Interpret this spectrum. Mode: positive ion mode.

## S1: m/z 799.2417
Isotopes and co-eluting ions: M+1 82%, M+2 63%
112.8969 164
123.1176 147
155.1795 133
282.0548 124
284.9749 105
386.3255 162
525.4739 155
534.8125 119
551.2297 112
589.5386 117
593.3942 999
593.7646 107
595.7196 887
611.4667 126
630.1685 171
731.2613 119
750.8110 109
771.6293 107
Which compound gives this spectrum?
Small ions: 155.1795 C11H23+, 123.1176 C9H15+. No confident formula. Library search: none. Eluted at 18.1 min. Collision energy 15.

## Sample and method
Acquired on: Waters SYNAPT G2-S
